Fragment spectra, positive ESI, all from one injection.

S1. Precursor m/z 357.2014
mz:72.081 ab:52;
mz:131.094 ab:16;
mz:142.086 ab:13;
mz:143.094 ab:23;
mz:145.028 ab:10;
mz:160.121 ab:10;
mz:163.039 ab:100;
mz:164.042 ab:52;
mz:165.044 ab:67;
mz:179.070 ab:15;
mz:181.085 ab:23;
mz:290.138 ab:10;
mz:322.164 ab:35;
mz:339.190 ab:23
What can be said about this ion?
Tentative composition C17H29N2O6+. Confidence 0.80. Observed at 3.6 min.
Peaks:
322.164: C17H24NO5+
290.138: C16H20NO4+
181.085: C10H13O3+
179.070: C10H11O3+
163.039: C9H7O3+
145.028: C9H5O2+
142.086: C7H12NO2+
72.081: C4H10N+

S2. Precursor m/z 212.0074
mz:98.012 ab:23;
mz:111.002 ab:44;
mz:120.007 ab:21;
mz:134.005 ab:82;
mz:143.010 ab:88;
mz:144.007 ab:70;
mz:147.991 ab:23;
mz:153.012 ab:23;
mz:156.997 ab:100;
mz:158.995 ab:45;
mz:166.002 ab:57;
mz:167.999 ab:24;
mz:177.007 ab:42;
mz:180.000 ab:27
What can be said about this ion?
Losses from the precursor: CH2O2 to 166.002, CH2O2 + H2O to 147.991. Observed at 1.3 min.

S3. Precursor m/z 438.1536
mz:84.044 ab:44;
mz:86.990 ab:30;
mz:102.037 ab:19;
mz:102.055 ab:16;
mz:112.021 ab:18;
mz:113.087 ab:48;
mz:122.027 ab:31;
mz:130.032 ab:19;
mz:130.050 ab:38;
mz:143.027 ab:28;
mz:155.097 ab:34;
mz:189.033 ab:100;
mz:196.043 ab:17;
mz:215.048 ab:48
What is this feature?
C16H28N3O9S+; most likely C16H27N3O9S as [M+H]+. No structure assigned. Confidence 0.75. Observed at 3.3 min.
Peaks:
196.043: C9H10NO2S+
143.027: C5H7N2OS+
130.050: C5H8NO3+
130.032: C5H8NOS+
122.027: C3H8NO2S+
112.021: C5H6NS+
102.055: C4H8NO2+
102.037: C4H8NS+
86.990: C3H3OS+
84.044: C4H6NO+

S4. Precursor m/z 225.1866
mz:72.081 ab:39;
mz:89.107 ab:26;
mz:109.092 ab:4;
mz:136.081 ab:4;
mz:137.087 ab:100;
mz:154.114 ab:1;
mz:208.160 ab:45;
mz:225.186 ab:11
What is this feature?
Losses from the precursor: NH3 to 208.160. Observed at 3.7 min.

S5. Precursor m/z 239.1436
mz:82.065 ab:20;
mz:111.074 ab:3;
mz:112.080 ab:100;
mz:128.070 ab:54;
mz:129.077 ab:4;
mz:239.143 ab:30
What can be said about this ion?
No confident match or formula. Observed at 2.7 min.

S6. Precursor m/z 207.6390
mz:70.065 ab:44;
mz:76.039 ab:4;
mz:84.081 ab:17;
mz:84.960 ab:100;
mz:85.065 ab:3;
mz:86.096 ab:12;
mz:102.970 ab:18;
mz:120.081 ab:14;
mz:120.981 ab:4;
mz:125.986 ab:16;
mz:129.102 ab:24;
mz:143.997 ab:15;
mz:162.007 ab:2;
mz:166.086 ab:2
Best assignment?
Unassigned. Observed at 2.3 min.

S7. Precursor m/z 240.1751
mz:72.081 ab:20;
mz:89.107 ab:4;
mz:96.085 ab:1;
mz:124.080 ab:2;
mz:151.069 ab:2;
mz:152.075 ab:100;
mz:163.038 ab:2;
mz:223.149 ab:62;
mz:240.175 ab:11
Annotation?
Losses from the precursor: NH3 to 223.149. Observed at 3.6 min.

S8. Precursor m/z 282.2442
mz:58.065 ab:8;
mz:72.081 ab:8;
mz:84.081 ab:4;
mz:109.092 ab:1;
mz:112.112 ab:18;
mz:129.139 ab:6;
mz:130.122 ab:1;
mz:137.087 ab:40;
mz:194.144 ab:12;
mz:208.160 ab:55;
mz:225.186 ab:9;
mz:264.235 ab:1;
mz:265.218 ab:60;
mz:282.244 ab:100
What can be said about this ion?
Losses from the precursor: NH3 to 265.218. Small ions: 112.112 C7H14N+, 84.081 C5H10N+, 72.081 C4H10N+, 58.065 C3H8N+. Observed at 3.6 min.

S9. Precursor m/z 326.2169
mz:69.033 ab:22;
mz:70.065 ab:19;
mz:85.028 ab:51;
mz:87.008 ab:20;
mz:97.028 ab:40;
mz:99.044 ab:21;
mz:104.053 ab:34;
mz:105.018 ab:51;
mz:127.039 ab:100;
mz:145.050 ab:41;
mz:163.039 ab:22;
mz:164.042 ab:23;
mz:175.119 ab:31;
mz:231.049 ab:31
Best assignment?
Tentative composition C14H32NO7+. Confidence 0.53. Observed at 3.2 min.
Peaks:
145.050: C6H9O4+
127.039: C6H7O3+
105.018: C3H5O4+
99.044: C5H7O2+
97.028: C5H5O2+
87.008: C3H3O3+
85.028: C4H5O2+
69.033: C4H5O+

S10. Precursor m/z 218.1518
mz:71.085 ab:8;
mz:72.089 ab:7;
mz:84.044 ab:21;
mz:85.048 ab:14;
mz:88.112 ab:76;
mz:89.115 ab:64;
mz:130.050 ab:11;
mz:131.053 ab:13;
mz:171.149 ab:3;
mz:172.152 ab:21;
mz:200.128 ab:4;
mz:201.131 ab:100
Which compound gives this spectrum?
Small ions: 130.050 C5H8NO3+, 88.112 C5H14N+, 84.044 C4H6NO+, 71.085 C5H11+. Often a marker: 84.044 (glutamate or glutamine fragment); isomers are possible. Observed at 3.8 min.

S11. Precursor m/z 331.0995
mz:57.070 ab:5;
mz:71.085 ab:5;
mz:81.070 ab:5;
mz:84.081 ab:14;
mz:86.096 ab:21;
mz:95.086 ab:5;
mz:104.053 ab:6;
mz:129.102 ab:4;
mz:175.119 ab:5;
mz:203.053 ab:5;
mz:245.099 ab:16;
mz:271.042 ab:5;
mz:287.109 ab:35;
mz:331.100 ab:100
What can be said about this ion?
Losses from the precursor: CO2 to 287.109, C3H2O3 to 245.099. Small ions: 129.102 C6H13N2O+, 95.086 C7H11+, 86.096 C5H12N+, 84.081 C5H10N+, 81.070 C6H9+, 71.085 C5H11+, 57.070 C4H9+. Often a marker: 86.096 (leucine or isoleucine immonium), 84.081 (lysine or pipecolate immonium); isomers are possible. Candidate ion formulas, none certain: C10H15N6O7+ (score 0.19, explains 88%). Observed at 3.5 min.

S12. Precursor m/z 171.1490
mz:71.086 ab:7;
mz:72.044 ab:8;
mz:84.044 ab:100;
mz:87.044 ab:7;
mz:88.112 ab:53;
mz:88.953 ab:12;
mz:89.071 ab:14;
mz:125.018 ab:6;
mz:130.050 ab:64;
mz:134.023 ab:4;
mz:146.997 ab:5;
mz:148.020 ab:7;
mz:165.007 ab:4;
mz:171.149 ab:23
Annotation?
Tentative composition C9H19N2O+. May be an in-source fragment. Confidence 0.81. Observed at 3.8 min.
Peaks:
171.149: C9H19N2O+ precursor
89.071: C3H9N2O+
88.112: C5H14N+
84.044: C4H6NO+
72.044: C3H6NO+
71.086: C5H11+

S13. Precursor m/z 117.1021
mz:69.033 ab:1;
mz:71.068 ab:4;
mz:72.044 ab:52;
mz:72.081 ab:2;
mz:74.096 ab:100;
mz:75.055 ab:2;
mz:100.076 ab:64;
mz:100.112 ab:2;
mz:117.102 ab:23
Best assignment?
[M+H]+ of C5H12N2O, probably 1,1-diethylurea, CCN(CC)C(N)=O. Likely class: Organic carbonic acids and derivatives. Confidence 0.75. Observed at 3.1 min.
Peaks:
117.102: C5H13N2O+ precursor
100.076: C5H10NO+
74.096: C4H12N+
72.044: C3H6NO+
Candidates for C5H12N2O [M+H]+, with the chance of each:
1,1-diethylurea, CCN(CC)C(N)=O, p=0.75
something else, p=0.25

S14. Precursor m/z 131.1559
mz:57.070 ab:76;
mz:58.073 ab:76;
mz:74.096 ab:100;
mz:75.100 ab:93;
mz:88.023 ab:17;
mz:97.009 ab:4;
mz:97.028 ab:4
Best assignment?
Small ions: 74.096 C4H12N+, 57.070 C4H9+. Observed at 3.6 min.

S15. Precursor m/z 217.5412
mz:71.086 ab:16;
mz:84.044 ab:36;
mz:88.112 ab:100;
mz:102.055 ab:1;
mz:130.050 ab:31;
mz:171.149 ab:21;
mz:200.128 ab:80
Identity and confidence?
Unknown. Observed at 3.6 min.

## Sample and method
Organism: Nicotiana benthamiana
Mass spectrometer: Q Exactive
Genotype: transient expression of PmSPS1, KOMT1 and CYP719A26
Treatment: fed cinnamic acid-d6
Title: Transient expression of SPS, KOMT1, and CYP719A26 from kava
MassIVE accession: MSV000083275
